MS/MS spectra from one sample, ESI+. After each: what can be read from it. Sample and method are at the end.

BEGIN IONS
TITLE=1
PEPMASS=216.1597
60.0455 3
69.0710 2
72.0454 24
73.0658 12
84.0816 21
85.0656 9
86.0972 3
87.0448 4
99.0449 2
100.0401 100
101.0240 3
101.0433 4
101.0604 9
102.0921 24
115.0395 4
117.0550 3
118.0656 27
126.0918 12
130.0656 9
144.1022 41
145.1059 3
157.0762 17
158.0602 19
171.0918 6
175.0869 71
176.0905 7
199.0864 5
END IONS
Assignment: Likely formula C11H21NO3 ([M+H]+, ion C11H22NO3+). Class: Fatty Acyls. (p = 0.78). RT = 4.2 min.
Fragment ions: m/z 144.1022 C7H14NO2+ (C4H8O lost) | m/z 126.0918 C7H12NO+ (C4H10O2 lost) | m/z 118.0656 C8H8N+ (C3H14O3 lost) | m/z 102.0921 C5H12NO+ (C6H10O2 lost) | m/z 101.0604 C5H9O2+ (C6H13NO lost) | m/z 100.0401 C4H6NO2+ (C7H16O lost) | m/z 85.0656 C5H9O+ (C6H13NO2 lost) | m/z 84.0816 C5H10N+ (C6H12O3 lost) | m/z 73.0658 C4H9O+ (C7H13NO2 lost) | m/z 72.0454 C3H6NO+ (C8H16O2 lost)

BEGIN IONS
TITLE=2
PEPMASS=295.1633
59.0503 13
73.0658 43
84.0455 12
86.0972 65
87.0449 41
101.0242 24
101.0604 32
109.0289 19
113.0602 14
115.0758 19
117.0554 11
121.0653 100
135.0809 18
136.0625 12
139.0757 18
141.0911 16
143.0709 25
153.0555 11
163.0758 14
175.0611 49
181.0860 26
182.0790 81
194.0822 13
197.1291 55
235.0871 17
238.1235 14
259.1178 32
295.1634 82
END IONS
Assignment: Fragments with one fitting formula: 117.0554 C5H9O3+, 101.0604 C5H9O2+, 101.0242 C4H5O3+, 87.0449 C4H7O2+, 86.0972 C5H12N+, 84.0455 C4H6NO+, 73.0658 C4H9O+, 59.0503 C3H7O+. RT = 4.2 min

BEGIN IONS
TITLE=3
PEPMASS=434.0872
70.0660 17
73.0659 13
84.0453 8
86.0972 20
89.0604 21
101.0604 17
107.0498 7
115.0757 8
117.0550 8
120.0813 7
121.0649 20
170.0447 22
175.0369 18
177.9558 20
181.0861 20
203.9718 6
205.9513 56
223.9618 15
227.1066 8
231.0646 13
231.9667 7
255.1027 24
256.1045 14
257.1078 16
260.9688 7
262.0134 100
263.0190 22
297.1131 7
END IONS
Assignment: Fragments with one fitting formula: 120.0813 C8H10N+, 117.0550 C5H9O3+, 107.0498 C7H7O+, 101.0604 C5H9O2+, 89.0604 C4H9O2+, 86.0972 C5H12N+, 84.0453 C4H6NO+, 73.0659 C4H9O+, 70.0660 C4H8N+. Formula candidates: C18H21NNaO8S+, score 0.17. RT = 4.3 min

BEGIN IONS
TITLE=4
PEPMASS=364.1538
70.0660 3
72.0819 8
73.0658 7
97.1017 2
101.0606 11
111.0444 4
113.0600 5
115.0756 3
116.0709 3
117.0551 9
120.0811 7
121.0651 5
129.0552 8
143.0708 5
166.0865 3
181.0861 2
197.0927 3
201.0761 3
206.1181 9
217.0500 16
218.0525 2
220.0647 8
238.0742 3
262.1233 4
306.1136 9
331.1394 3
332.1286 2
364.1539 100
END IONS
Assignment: Losses from the precursor: CH4O to 332.1286. Fragments with one fitting formula: 120.0811 C8H10N+, 117.0551 C5H9O3+, 116.0709 C5H10NO2+, 101.0606 C5H9O2+, 97.1017 C7H13+, 73.0658 C4H9O+, 72.0819 C4H10N+, 70.0660 C4H8N+. Formula candidates: C14H26N3O6S+, score 0.19. RT = 4.2 min

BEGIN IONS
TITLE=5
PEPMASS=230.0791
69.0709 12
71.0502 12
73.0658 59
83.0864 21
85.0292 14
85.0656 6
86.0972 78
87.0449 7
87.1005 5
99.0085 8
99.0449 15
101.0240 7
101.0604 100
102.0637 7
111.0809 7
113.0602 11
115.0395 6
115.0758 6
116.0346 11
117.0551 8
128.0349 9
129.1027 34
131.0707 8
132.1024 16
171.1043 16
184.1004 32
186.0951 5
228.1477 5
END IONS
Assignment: [M+Na]+ of C11H13NO3, probably N-acetylphenylalanine, CC(=O)NC(Cc1ccccc1)C(=O)O. Class: Carboxylic acids and derivatives. Another ion of the same compound would help confirm this. (p = 0.83). RT = 4.2 min.
Fragment ions: m/z 131.0707 C6H11O3+ (C5H2NNa lost) | m/z 128.0349 C5H6NO3+ (C6H7Na lost) | m/z 117.0551 C5H9O3+ (C6H4NNa lost) | m/z 116.0346 C4H6NO3+ (piece *C(NC(C)=O)C(=O)O) | m/z 115.0758 C6H11O2+ (C5H2NNaO lost) | m/z 115.0395 C5H7O3+ (C6H6NNa lost) | m/z 113.0602 C6H9O2+ (C5H4NNaO lost) | m/z 111.0809 C7H11O+ (C4H2NNaO2 lost) | m/z 101.0604 C5H9O2+ (C6H4NNaO lost) | m/z 101.0240 C4H5O3+ (C7H8NNa lost) | m/z 99.0449 C5H7O2+ (C6H6NNaO lost) | m/z 99.0085 C4H3O3+ (C7H10NNa lost) | m/z 87.0449 C4H7O2+ (C7H6NNaO lost) | m/z 85.0656 C5H9O+ (C6H4NNaO2 lost) | m/z 85.0292 C4H5O2+ (C7H8NNaO lost) | m/z 83.0864 C6H11+ (C5H2NNaO3 lost) | m/z 73.0658 C4H9O+ (C7H4NNaO2 lost) | m/z 71.0502 C4H7O+ (C7H6NNaO2 lost) | m/z 69.0709 C5H9+ (C6H4NNaO3 lost)

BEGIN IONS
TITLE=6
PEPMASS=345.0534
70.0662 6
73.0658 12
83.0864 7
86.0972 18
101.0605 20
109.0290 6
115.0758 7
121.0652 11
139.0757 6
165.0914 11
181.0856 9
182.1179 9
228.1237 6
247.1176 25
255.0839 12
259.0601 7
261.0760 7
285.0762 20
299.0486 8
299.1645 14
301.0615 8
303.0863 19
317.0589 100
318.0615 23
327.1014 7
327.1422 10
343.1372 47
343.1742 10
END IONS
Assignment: Losses from the precursor: CO to 317.0589. Fragments with one fitting formula: 109.0290 C6H5O2+, 101.0605 C5H9O2+, 86.0972 C5H12N+, 83.0864 C6H11+, 73.0658 C4H9O+, 70.0662 C4H8N+. RT = 4.2 min

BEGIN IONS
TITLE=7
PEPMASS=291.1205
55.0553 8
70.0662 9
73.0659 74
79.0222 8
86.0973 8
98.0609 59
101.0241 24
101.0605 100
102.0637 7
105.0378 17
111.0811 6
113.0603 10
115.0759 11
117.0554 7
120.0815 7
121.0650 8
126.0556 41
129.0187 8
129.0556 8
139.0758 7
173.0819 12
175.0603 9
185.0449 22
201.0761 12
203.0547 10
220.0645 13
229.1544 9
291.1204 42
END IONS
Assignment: Fragments with one fitting formula: 129.0556 C6H9O3+, 126.0556 C6H8NO2+, 120.0815 C8H10N+, 117.0554 C5H9O3+, 115.0759 C6H11O2+, 113.0603 C6H9O2+, 111.0811 C7H11O+, 101.0605 C5H9O2+, 101.0241 C4H5O3+, 98.0609 C5H8NO+, 86.0973 C5H12N+, 73.0659 C4H9O+, 70.0662 C4H8N+, 55.0553 C4H7+. RT = 4.2 min

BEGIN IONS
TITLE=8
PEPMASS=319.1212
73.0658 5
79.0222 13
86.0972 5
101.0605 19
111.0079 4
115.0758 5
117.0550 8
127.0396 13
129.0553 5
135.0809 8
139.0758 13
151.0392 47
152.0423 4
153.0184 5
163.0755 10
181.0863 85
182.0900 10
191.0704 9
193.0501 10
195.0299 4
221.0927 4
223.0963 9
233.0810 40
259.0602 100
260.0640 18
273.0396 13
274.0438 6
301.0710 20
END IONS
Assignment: Fragments with one fitting formula: 129.0553 C6H9O3+, 127.0396 C6H7O3+, 117.0550 C5H9O3+, 101.0605 C5H9O2+. RT = 4.3 min

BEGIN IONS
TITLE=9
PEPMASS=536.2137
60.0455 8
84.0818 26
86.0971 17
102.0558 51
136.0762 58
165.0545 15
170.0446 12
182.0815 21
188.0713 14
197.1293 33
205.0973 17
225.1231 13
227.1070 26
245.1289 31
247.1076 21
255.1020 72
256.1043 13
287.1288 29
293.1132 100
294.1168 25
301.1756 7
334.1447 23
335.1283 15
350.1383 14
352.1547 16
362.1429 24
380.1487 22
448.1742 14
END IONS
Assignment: Fragments with one fitting formula: 102.0558 C4H8NO2+, 86.0971 C5H12N+, 84.0818 C5H10N+, 60.0455 C2H6NO+. RT = 4.2 min

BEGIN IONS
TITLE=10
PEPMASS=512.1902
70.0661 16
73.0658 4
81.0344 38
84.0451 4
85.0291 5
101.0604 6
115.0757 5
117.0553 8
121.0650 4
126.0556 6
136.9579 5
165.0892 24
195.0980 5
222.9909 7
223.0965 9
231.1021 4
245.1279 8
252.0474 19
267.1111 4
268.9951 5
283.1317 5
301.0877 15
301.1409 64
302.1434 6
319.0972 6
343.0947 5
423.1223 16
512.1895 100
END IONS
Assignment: Fragments with one fitting formula: 126.0556 C6H8NO2+, 117.0553 C5H9O3+, 101.0604 C5H9O2+, 85.0291 C4H5O2+, 84.0451 C4H6NO+, 81.0344 C5H5O+, 73.0658 C4H9O+, 70.0661 C4H8N+. RT = 4.2 min

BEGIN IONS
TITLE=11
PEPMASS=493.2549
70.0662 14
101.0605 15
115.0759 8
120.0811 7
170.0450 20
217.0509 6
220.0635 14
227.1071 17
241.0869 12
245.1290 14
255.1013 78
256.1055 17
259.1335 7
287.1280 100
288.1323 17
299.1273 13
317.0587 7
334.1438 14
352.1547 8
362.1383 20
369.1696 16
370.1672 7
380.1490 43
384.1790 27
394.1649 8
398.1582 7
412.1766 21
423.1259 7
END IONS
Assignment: Fragments with one fitting formula: 120.0811 C8H10N+, 115.0759 C6H11O2+, 101.0605 C5H9O2+, 70.0662 C4H8N+. Formula candidates: C25H37N2O8+, score 0.18. RT = 4.2 min

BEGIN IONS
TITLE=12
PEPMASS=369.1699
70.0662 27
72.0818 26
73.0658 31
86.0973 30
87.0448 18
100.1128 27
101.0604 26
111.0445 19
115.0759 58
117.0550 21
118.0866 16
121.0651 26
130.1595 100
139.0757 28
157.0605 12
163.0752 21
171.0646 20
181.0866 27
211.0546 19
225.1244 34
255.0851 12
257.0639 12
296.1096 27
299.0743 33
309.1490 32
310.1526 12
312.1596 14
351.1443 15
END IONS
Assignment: Losses from the precursor: C2H4O2 to 309.1490. Fragments with one fitting formula: 157.0605 C6H9N2O3+, 130.1595 C8H20N+, 118.0866 C5H12NO2+, 117.0550 C5H9O3+, 115.0759 C6H11O2+, 101.0604 C5H9O2+, 100.1128 C6H14N+, 87.0448 C4H7O2+, 86.0973 C5H12N+, 73.0658 C4H9O+, 72.0818 C4H10N+, 70.0662 C4H8N+. RT = 4.3 min

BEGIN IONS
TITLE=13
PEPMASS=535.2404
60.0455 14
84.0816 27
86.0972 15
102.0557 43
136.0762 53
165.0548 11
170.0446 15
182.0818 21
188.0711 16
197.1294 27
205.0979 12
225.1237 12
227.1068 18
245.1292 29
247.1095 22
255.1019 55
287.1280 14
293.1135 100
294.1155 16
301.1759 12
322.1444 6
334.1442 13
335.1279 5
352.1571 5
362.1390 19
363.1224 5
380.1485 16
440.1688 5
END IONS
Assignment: Fragments with one fitting formula: 102.0557 C4H8NO2+, 86.0972 C5H12N+, 84.0816 C5H10N+, 60.0455 C2H6NO+. RT = 4.2 min

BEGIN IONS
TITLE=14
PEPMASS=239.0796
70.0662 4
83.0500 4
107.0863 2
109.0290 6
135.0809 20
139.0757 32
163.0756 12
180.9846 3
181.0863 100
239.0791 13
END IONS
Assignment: Likely formula C12H12N2O2 ([M+Na]+, ion C12H12N2NaO2+). Another ion of the same compound would help confirm this. (p = 0.84). RT = 4.3 min.
Fragment ions: m/z 239.0791 C12H12N2NaO2+ precursor | m/z 181.0863 C11H12NNa+• | m/z 163.0756 C10H11O2+ (C2HN2Na lost) | m/z 139.0757 C8H11O2+ (C4HN2Na lost) | m/z 135.0809 C9H11O+ (C3HN2NaO lost) | m/z 109.0290 C6H5O2+ (C6H7N2Na lost) | m/z 83.0500 C5H7O+ (C7H5N2NaO lost)

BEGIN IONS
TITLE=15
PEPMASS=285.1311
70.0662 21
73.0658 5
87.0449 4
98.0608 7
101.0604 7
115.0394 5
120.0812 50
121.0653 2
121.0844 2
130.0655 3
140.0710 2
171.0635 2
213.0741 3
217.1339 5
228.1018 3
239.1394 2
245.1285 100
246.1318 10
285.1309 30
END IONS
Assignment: Fragments with one fitting formula: 120.0812 C8H10N+, 101.0604 C5H9O2+, 98.0608 C5H8NO+, 70.0662 C4H8N+. RT = 4.2 min

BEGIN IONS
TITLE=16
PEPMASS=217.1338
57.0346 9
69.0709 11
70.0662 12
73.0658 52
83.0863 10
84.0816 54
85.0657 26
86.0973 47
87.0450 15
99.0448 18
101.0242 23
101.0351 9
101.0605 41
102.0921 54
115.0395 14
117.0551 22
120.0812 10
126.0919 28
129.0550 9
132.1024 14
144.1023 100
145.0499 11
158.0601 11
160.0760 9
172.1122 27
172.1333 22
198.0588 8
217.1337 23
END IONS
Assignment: Tentative composition C13H17N2O+. This spectrum alone may not be enough to confirm it. (p = 0.71). RT = 4.2 min.
Fragment ions: m/z 217.1337 C13H17N2O+ precursor | m/z 172.1122 C12H14N+ (CH3NO lost) | m/z 160.0760 C10H10NO+ (C3H7N lost) | m/z 158.0601 C10H8NO+ (C3H9N lost) | m/z 126.0919 C7H12NO+ (C6H5N lost) | m/z 120.0812 C8H10N+ (C5H7NO lost) | m/z 102.0921 C5H12NO+ (C8H5N lost) | m/z 86.0973 C5H12N+ (C8H5NO lost) | m/z 85.0657 C5H9O+ (C8H8N2 lost) | m/z 84.0816 C5H10N+ (C8H7NO lost) | m/z 83.0863 C6H11+ (C7H6N2O lost) | m/z 73.0658 C4H9O+ (C9H8N2 lost) | m/z 70.0662 C4H8N+ (C9H9NO lost) | m/z 69.0709 C5H9+ (C8H8N2O lost) | m/z 57.0346 C3H5O+ (C10H12N2 lost)

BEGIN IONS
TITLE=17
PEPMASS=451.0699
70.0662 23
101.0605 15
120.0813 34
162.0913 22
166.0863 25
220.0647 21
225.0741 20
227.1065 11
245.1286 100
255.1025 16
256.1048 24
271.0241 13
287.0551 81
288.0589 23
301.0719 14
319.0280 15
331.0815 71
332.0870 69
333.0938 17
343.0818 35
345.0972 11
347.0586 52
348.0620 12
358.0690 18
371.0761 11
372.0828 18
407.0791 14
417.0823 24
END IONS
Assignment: Likely metal adduct ion. (p = 0.53). RT = 4.2 min

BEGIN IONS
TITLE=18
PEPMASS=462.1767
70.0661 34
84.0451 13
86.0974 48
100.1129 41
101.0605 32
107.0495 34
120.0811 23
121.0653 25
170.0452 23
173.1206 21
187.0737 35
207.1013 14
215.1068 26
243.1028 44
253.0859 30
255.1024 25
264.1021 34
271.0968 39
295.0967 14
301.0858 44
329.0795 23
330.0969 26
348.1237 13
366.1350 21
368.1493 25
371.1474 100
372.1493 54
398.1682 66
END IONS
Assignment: Fragments with one fitting formula: 120.0811 C8H10N+, 101.0605 C5H9O2+, 100.1129 C6H14N+, 86.0974 C5H12N+, 84.0451 C4H6NO+, 70.0661 C4H8N+. RT = 4.2 min

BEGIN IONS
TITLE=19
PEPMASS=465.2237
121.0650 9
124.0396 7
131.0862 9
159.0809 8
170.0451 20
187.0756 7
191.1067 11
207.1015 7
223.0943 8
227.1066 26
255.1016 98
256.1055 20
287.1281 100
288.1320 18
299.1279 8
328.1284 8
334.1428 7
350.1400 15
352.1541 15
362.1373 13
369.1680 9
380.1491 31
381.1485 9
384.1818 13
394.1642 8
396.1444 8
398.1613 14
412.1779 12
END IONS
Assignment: Tentative composition C23H33N2O8+. (p = 0.61). RT = 4.3 min.
Fragment ions: m/z 412.1779 C23H26NO6+ (2 H2O + NH3 lost) | m/z 398.1613 C22H24NO6+ (CH9NO2 lost) | m/z 384.1818 C22H26NO5+ (CH7NO3 lost) | m/z 380.1491 C22H22NO5+ (CH11NO3 lost) | m/z 369.1680 C17H25N2O7+ (C6H8O lost) | m/z 362.1373 C19H22O7+• | m/z 352.1541 C21H22NO4+ (C2H11NO4 lost) | m/z 350.1400 C21H20NO4+ (C2H13NO4 lost) | m/z 299.1279 C18H19O4+ (C5H14N2O4 lost) | m/z 287.1281 C17H19O4+ (C6H14N2O4 lost) | m/z 255.1016 C16H15O3+ | m/z 227.1066 C15H15O2+ | m/z 223.0943 C7H15N2O6+ | m/z 207.1015 C12H15O3+ | m/z 191.1067 C12H15O2+ | m/z 187.0756 C12H11O2+ | m/z 170.0451 C7H8NO4+ | m/z 159.0809 C11H11O+ | m/z 131.0862 C10H11+ | m/z 124.0396 C6H6NO2+ | m/z 121.0650 C8H9O+

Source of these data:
Species: Fusarium fujikuroi
Mass spectrometer: Q Exactive
Sample: treatment: unconditioned medium control; material: culture extract; medium: low-nitrogen ICI medium (6 mM NH4NO3)
Dataset: Fusarium
